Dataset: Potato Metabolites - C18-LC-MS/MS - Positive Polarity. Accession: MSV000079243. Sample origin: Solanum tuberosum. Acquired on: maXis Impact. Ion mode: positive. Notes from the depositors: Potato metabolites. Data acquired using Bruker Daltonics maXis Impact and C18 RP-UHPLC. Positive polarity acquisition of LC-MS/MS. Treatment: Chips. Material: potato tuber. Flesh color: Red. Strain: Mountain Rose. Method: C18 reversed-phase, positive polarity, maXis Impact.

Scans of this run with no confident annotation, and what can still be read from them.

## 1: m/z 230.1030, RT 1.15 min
strong (>30%): 86.059 [C4H8NO+] 97.027 [C5H5O2+] 98.060 [C5H8NO+]
medium (5-30%): 80.053 81.035 87.066 95.049 [C6H7O+] 96.044 [C5H6NO+] 98.032 106.064 [C7H8N+] 109.028 [C6H5O2+] 110.060 [C6H8NO+] 113.046 120.080 [C8H10N+] 122.059 [C7H8NO+] 123.088 128.071 [C6H10NO2+] 130.061 135.092 138.054 [C7H8NO2+ loss of C3H8O3] 139.058 140.068 148.077 [C9H10NO+ loss of CH6O4] 152.071 [C8H10NO2+ loss of C2H6O3] 163.088 163.118 166.086 [C9H12NO2+ loss of CH2O2 + H2O] 168.079 170.116 182.082 [C9H12NO3+ loss of CH4O2] 185.031 194.079 210.132 212.091 [C10H14NO4+ loss of H2O] 228.145 230.102 [C10H16NO5+ precursor]
Assignment: Best ion formula, uncertain: C10H16NO5+.
Possible structures for C10H15NO5 [M+H]+ (probability): O=C1CC2C(O1)C(O)C(O)C1CC(O)CN12: 7%; 2-(hydroxymethyl)-6-(1H-pyrrol-2-yl)oxane-3,4,5-triol, OCC1OC(c2ccc[nH]2)C(O)C(O)C1O: 3%; none of these: 90%

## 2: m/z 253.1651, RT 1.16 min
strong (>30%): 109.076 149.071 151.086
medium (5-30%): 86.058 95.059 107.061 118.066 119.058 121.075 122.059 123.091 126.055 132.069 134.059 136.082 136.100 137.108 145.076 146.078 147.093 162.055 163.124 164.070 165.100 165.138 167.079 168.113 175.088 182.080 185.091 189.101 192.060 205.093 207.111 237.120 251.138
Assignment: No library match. Formula candidates: C12H21N4O2+, score 0.08. Fragments with one fitting formula: 165.138 C10H17N2+, 137.108 C8H13N2+, 118.066 C8H8N+, 109.076 C6H9N2+.

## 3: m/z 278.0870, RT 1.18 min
strong (>30%): 86.061 [C4H8NO+] 111.007 [C5H3O3+] 139.002 154.050 [C7H8NO3+] 175.086 181.096 196.060 [C9H10NO4+ loss of CH6O4]
medium (5-30%): 100.043 107.050 110.059 [C6H8NO+] 111.092 112.040 [C5H6NO2+] 129.017 [C5H5O4+] 130.050 [C5H8NO3+] 132.078 135.091 145.075 146.063 148.044 149.068 161.068 165.102 172.063 173.068 176.085 177.101 178.050 [C9H8NO3+] 187.086 192.112 197.065 199.086 201.099 208.115 224.056 [C10H10NO5+ loss of 3 H2O] 260.101 261.120
Assignment: Best ion formula, uncertain: C10H16NO8+. This ion alone may not settle the call.

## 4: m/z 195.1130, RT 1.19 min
strong (>30%): 109.075 [C6H9N2+ loss of C4H6O2] 110.060 [C6H8NO+ loss of C4H7NO] 123.092 [C7H11N2+ loss of C3H4O2] 135.091 137.106 138.116 150.091 [C9H12NO+ loss of CH3NO] 177.103 [C10H13N2O+ loss of H2O]
medium (5-30%): 87.049 91.050 [C2H7N2O2+] 95.062 104.065 107.079 109.049 120.078 122.060 [C7H8NO+ loss of C3H7NO] 123.054 [C6H7N2O+ loss of C4H8O] 125.066 133.075 134.058 134.081 136.075 [C8H10NO+ loss of C2H5NO] 136.097 137.071 [C7H9N2O+ loss of C3H6O] 139.046 145.079 146.080 149.070 [C8H9N2O+ loss of C2H6O] 149.108 [C9H13N2+ loss of CH2O2] 151.124 153.078 [C8H11NO2+•] 167.115 177.071 178.105 179.117 193.135
Assignment: Ion C10H15N2O2+, likely [M+H]+ of C10H14N2O2; structure open.

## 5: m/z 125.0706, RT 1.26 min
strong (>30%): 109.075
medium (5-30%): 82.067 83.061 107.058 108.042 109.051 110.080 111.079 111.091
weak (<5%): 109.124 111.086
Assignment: Best ion formula, uncertain: C6H9N2O+. The call may need more than this one scan.

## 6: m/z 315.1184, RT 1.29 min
strong (>30%): 138.055 [C7H8NO2+] 149.071 [C8H9N2O+] 166.050 [C8H8NO3+] 194.045 [C9H8NO4+] 210.077 [C10H12NO4+] 238.071 [C11H12NO5+ loss of C2H7NO2] 262.070 [C13H12NO5+ loss of 2 H2O + NH3] 280.080 [C13H14NO6+ loss of H2O + NH3]
medium (5-30%): 118.063 120.082 [C8H10N+] 138.091 [C8H12NO+] 147.058 148.074 150.056 [C8H8NO2+] 152.071 [C8H10NO2+] 162.056 162.085 165.099 166.087 [C9H12NO2+] 177.066 [C9H9N2O2+] 182.079 191.060 191.079 193.060 [C9H9N2O3+] 207.117 211.083 212.095 218.044 [C11H8NO4+ loss of C2H11NO3] 219.121 [C10H19O5+ loss of C3N2O2] 223.143 227.139 [C11H19N2O3+ loss of C2O4] 236.055 [C11H10NO5+ loss of C2H9NO2] 295.132 297.145 299.128 313.173
Assignment: Best ion formula, uncertain: C13H19N2O7+.

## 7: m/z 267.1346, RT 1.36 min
strong (>30%): 121.076 [C7H9N2+] 135.091 163.085 [C9H11N2O+] 176.094 [C10H12N2O+•] 181.095 267.133 [C13H19N2O4+ precursor]
medium (5-30%): 87.043 [C4H7O2+] 108.065 [C3H10NO3+] 109.077 [C6H9N2+] 111.041 120.079 122.086 124.078 132.062 134.092 137.071 [C7H9N2O+] 139.125 145.070 147.093 159.090 [C10H11N2+] 161.110 164.069 173.106 [C11H13N2+ loss of C2H6O4] 175.085 177.101 [C10H13N2O+ loss of C3H6O3] 179.115 187.084 189.104 191.078 205.098 [C11H13N2O2+ loss of C2H6O2] 207.113 [C11H15N2O2+ loss of C2H4O2] 209.129 [C11H17N2O2+ loss of C2H2O2] 220.133 233.129 249.116 251.101 [C12H15N2O4+ loss of CH4]
Assignment: Best ion formula, uncertain: C13H19N2O4+. This ion alone may not settle the call.

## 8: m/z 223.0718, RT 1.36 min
strong (>30%): 108.044 [C6H6NO+] 160.039 [C9H6NO2+ loss of CH5NO2]
medium (5-30%): 80.048 [C5H6N+] 94.068 99.007 [C4H3O3+] 104.050 [C7H6N+] 106.028 [C6H4NO+] 106.064 [C7H8N+] 109.077 [C6H9N2+] 111.006 120.043 [C7H6NO+] 120.086 123.052 124.040 [C6H6NO2+ loss of C4H5NO2] 132.045 [C8H6NO+ loss of C2H5NO3] 132.079 133.076 [C8H9N2+ loss of C2H2O4] 134.060 [C8H8NO+ loss of C2H3NO3] 135.094 136.038 [C7H6NO2+ loss of C3H5NO2] 136.075 [C8H10NO+ loss of C2HNO3] 139.001 143.035 [C6H7O4+ loss of C4H4N2] 146.083 149.107 150.114 160.104 161.044 161.106 164.068 165.105 175.123 177.101 179.083 189.145 221.131
Assignment: Ion C10H11N2O4+, likely [M+H]+ of C10H10N2O4; structure open.

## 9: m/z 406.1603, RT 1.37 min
strong (>30%): 108.044 [C6H6NO+] 120.081 [C8H10N+] 166.086 [C9H12NO2+] 206.045 [C10H8NO4+]
medium (5-30%): 107.050 [C7H7O+] 121.083 130.093 131.049 [C9H7O+] 150.051 [C3H8N3O4+] 166.049 [C8H8NO3+] 167.088 178.050 [C9H8NO3+] 183.076 [C8H11N2O3+] 189.100 193.105 195.076 [C9H11N2O3+] 207.044 213.127 [C15H17O+] 223.071 [C10H11N2O4+] 249.120 258.123 [C14H16N3O2+] 269.113 [C12H17N2O5+] 277.082 [C13H13N2O5+]
weak (<5%): 85.046 103.052 113.965 114.108 161.072 [C9H9N2O+] 208.087 [C13H10N3+] 219.069 235.112 [C17H15O+] 245.168 253.109 [C13H17O5+] 278.109 283.148 321.158
Assignment: Ion C19H24N3O7+, likely [M+H]+ of C19H23N3O7; structure open.

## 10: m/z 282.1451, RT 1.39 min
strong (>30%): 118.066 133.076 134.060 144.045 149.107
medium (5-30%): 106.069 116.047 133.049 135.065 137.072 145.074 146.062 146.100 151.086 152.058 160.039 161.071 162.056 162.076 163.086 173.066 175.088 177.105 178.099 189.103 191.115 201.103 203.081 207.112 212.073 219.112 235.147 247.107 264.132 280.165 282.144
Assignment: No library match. Formula candidates: C13H20N3O4+, score 0.78. Top candidate: [M+H]+ of C13H19N3O4. If C13H20N3O4+: peaks explained: 247.107 C13H15N2O3+, 219.112 C12H15N2O2+, 207.112 C11H15N2O2+, 203.081 C11H11N2O2+, 201.103 C12H13N2O+, 189.103 C11H13N2O+, 163.086 C9H11N2O+, 162.076 C6H12NO4+, 161.071 C9H9N2O+, 151.086 C8H11N2O+, 149.107 C9H13N2+, 144.045 C9H6NO+, 137.072 C7H9N2O+, 134.060 C8H8NO+, 133.076 C8H9N2+, 133.049 C5H9O4+, 118.066 C8H8N+. Losses from the precursor: H2O + NH3 to 247.107, C2H5NO2 to 207.112.

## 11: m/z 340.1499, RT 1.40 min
strong (>30%): 191.081 [C10H11N2O2+] 219.076 [C11H11N2O3+] 236.103 [C11H14N3O3+] 340.151 [C15H22N3O6+ precursor]
medium (5-30%): 130.052 [C8H6N2+•] 135.094 145.076 [C9H9N2+] 147.092 149.068 175.085 177.149 179.123 190.094 192.066 [C10H10NO3+] 193.099 195.111 201.097 207.067 209.090 212.058 214.093 220.078 221.132 223.116 [C9H19O6+] 233.001 233.121 237.102 249.127 253.156 [C13H21N2O3+ loss of C2HNO3] 270.150 287.123 [C12H19N2O6+ loss of C3H3N] 322.170 323.125 [C15H19N2O6+ loss of NH3] 324.142 338.169 338.205
Assignment: Best ion formula, uncertain: C15H22N3O6+.

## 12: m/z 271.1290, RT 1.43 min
strong (>30%): 133.077 [C8H9N2+] 146.083 [C9H10N2+•] 147.091 163.086 [C9H11N2O+] 175.087 [C10H11N2O+ loss of C2H8O4] 189.102 [C11H13N2O+ loss of CH6O4] 193.096 [C10H13N2O2+ loss of C2H6O3] 195.111 [C10H15N2O2+ loss of C2H4O3] 207.115
medium (5-30%): 95.061 [C5H7N2+] 109.076 [C6H9N2+] 121.078 135.090 145.076 [C9H9N2+] 146.058 148.097 [C6H14NO3+] 149.070 [C8H9N2O+] 150.078 [C8H10N2O+•] 151.085 [C8H11N2O+] 152.095 [C8H12N2O+•] 160.101 161.073 161.108 [C10H13N2+] 164.093 [C6H14NO4+] 165.100 177.102 [C10H13N2O+ loss of C2H6O4] 180.092 181.097 [C9H13N2O2+ loss of C3H6O3] 184.118 187.084 205.097 [C11H13N2O2+ loss of CH6O3] 211.107 [C10H15N2O3+ loss of C2H4O2] 212.108 225.125 [C11H17N2O3+ loss of CH2O2] 237.120 241.118 [C11H17N2O4+ loss of CH2O]
Assignment: Ion C12H19N2O5+, likely [M+H]+ of C12H18N2O5; structure open.
Possible structures for C12H18N2O5 [M+H]+ (probability): OCC(O)C=Cc1cnc(CC(O)C(O)CO)cn1: 26%; none of these: 74%

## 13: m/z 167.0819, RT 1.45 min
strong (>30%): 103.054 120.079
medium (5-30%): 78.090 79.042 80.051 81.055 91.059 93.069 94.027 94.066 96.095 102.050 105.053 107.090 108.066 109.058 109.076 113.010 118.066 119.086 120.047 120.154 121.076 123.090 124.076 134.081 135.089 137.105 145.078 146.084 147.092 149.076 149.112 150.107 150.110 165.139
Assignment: Ion C8H11N2O2+, likely [M+H]+ of C8H10N2O2; structure open. Much of the strong signal is not assigned to this ion.

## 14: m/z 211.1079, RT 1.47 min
strong (>30%): 94.065 [C6H8N+] 109.075 [C6H9N2+] 121.076 [C7H9N2+ loss of C3H6O3] 167.081 [C8H11N2O2+ loss of C2H4O]
medium (5-30%): 84.045 [C4H6NO+] 92.049 [C6H6N+] 93.057 [C6H7N+•] 105.057 107.062 108.067 [C6H8N2+•] 120.066 [C4H10NO3+ loss of C6H5N] 121.098 122.077 123.055 [C6H7N2O+ loss of C4H8O2] 123.093 [C7H11N2+ loss of C3H4O3] 125.045 126.048 130.048 134.063 135.092 137.067 137.111 147.089 149.077 149.106 150.113 151.089 158.096 165.108 166.097 175.120 178.124 193.133 195.111 209.127 211.105
Assignment: Ion C10H15N2O3+, likely [M+H]+ of C10H14N2O3; structure open.

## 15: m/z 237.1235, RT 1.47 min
strong (>30%): 146.084 [C9H10N2+•] 237.123 [C12H17N2O3+ precursor]
medium (5-30%): 97.077 [C5H9N2+] 120.080 [C8H10N+] 121.075 [C7H9N2+] 132.064 [C5H10NO3+] 133.074 135.092 137.109 145.076 [C9H9N2+ loss of C3H8O3] 147.055 [C8H7N2O+ loss of C4H10O2] 147.091 148.099 149.069 150.075 158.072 159.091 [C10H11N2+ loss of C2H6O3] 162.109 165.103 [C9H13N2O+ loss of C3H4O2] 173.107 [C11H13N2+ loss of CH2O2 + H2O] 175.089 176.095 [C10H12N2O+•] 177.063 177.140 178.093 188.093 189.103 [C11H13N2O+ loss of CH4O2] 193.102 195.075 [C9H11N2O3+ loss of C3H6] 203.119
weak (<5%): 87.045 [C4H7O2+] 123.090 163.086 [C9H11N2O+ loss of C3H6O2] 164.072 167.079 235.107
Assignment: Ion C12H17N2O3+, likely [M+H]+ of C12H16N2O3; structure open.

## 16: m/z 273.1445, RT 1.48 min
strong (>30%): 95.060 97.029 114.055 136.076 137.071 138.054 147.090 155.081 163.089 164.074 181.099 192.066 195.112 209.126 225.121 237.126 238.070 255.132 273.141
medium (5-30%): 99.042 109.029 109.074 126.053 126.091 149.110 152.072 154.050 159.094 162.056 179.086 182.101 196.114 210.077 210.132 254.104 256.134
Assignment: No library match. Formula: undetermined. Fragments with one fitting formula: 152.072 C8H10NO2+, 136.076 C8H10NO+, 114.055 C5H8NO2+, 97.029 C5H5O2+, 95.060 C5H7N2+.
